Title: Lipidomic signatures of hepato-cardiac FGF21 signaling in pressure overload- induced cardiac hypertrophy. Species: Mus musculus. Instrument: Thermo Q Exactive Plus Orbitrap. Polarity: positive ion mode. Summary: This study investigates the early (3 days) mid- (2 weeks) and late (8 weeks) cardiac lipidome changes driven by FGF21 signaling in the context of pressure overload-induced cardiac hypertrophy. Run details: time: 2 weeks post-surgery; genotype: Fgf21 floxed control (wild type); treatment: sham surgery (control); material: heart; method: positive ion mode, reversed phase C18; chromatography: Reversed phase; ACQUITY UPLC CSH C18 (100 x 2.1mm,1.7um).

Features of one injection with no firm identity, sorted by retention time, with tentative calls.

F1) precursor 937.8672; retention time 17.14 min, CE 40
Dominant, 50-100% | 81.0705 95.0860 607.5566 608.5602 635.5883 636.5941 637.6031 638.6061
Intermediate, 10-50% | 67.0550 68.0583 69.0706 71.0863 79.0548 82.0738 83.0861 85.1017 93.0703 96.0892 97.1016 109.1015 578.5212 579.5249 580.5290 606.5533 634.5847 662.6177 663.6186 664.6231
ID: Fragments with one fitting formula: 109.1015 C8H13+, 97.1016 C7H13+, 95.0860 C7H11+, 93.0703 C7H9+, 85.1017 C6H13+, 83.0861 C6H11+, 81.0705 C6H9+, 79.0548 C6H7+, 71.0863 C5H11+, 69.0706 C5H9+, 67.0550 C5H7+. The spectrum may be mixed.

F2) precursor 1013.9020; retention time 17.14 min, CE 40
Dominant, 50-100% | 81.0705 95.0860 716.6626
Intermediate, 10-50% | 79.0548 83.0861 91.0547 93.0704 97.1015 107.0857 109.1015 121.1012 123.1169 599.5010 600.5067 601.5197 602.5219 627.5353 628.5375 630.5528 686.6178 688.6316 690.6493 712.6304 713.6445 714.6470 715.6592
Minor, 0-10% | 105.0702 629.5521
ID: Fragments with one fitting formula: 123.1169 C9H15+, 121.1012 C9H13+, 109.1015 C8H13+, 107.0857 C8H11+, 105.0702 C8H9+, 97.1015 C7H13+, 95.0860 C7H11+, 93.0704 C7H9+, 91.0547 C7H7+, 83.0861 C6H11+, 81.0705 C6H9+, 79.0548 C6H7+. Commonly read as 91.0547 (benzyl or tropylium), though other structures fit. The spectrum may be mixed.

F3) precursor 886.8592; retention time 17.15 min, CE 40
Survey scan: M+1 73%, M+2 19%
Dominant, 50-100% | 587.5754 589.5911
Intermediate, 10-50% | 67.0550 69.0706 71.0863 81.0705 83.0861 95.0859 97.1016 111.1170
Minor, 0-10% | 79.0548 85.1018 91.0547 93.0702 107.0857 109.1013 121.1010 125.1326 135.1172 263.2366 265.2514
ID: Fragments with one fitting formula: 121.1010 C9H13+, 111.1170 C8H15+, 109.1013 C8H13+, 97.1016 C7H13+, 95.0859 C7H11+, 93.0702 C7H9+, 85.1018 C6H13+, 83.0861 C6H11+, 81.0705 C6H9+, 79.0548 C6H7+, 71.0863 C5H11+, 69.0706 C5H9+, 67.0550 C5H7+. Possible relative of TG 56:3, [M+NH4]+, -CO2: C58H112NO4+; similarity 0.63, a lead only.

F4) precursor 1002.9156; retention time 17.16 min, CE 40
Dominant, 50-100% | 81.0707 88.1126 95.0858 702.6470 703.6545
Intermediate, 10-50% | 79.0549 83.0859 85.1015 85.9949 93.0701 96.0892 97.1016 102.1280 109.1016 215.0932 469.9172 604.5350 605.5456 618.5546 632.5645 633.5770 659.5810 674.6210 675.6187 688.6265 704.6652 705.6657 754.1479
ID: Fragments with one fitting formula: 109.1016 C8H13+, 102.1280 C6H16N+, 97.1016 C7H13+, 95.0858 C7H11+, 93.0701 C7H9+, 88.1126 C5H14N+, 85.1015 C6H13+, 83.0859 C6H11+, 81.0707 C6H9+, 79.0549 C6H7+. The spectrum may be mixed.

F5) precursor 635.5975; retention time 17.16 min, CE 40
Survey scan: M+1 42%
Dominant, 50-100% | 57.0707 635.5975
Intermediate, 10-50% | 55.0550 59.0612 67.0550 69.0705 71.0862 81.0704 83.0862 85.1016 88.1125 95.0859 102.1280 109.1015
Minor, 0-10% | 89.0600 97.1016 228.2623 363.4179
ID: Tentative composition C41H79O4+.
Peak formulas, by exact mass: 55.0550 C4H7+; 57.0707 C4H9+; 67.0550 C5H7+; 69.0705 C5H9+; 71.0862 C5H11+; 81.0704 C6H9+; 83.0862 C6H11+; 85.1016 C6H13+; 95.0859 C7H11+; 97.1016 C7H13+; 109.1015 C8H13+; 635.5975 C41H79O4+ precursor

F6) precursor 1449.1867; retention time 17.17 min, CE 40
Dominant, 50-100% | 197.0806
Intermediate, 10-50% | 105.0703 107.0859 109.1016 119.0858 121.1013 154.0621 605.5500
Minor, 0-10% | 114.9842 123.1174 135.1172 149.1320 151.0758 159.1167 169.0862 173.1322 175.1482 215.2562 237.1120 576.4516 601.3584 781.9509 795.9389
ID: Fragments with one fitting formula: 159.1167 C12H15+, 135.1172 C10H15+, 123.1174 C9H15+, 121.1013 C9H13+, 119.0858 C9H11+, 109.1016 C8H13+, 107.0859 C8H11+, 105.0703 C8H9+.

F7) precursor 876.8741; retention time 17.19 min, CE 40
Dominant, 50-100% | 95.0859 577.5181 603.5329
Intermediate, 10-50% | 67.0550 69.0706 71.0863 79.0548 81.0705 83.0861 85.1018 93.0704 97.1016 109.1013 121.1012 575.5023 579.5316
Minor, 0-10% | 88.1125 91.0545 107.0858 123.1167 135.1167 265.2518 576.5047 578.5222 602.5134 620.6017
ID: Fragments with one fitting formula: 135.1167 C10H15+, 123.1167 C9H15+, 121.1012 C9H13+, 109.1013 C8H13+, 107.0858 C8H11+, 97.1016 C7H13+, 95.0859 C7H11+, 93.0704 C7H9+, 88.1125 C5H14N+, 85.1018 C6H13+, 83.0861 C6H11+, 81.0705 C6H9+, 79.0548 C6H7+, 71.0863 C5H11+, 69.0706 C5H9+, 67.0550 C5H7+. The spectrum may be mixed.

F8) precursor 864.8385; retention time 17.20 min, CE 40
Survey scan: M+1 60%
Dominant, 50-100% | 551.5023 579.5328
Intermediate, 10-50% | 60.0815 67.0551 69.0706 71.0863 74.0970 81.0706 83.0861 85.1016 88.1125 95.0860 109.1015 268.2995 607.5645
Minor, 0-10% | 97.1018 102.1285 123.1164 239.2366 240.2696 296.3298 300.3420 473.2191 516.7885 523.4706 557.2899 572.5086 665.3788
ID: The ion is C55H110NO5+. This scan alone may not settle the call. Confidence 0.97.
Peak formulas, by exact mass: 67.0551 C5H7+; 69.0706 C5H9+; 71.0863 C5H11+; 81.0706 C6H9+; 83.0861 C6H11+; 85.1016 C6H13+; 95.0860 C7H11+; 97.1018 C7H13+; 109.1015 C8H13+; 123.1164 C9H15+; 239.2366 C16H31O+; 240.2696 C16H34N+; 268.2995 C18H38N+; 523.4706 C33H63O4+; 551.5023 C35H67O4+; 607.5645 C39H75O4+
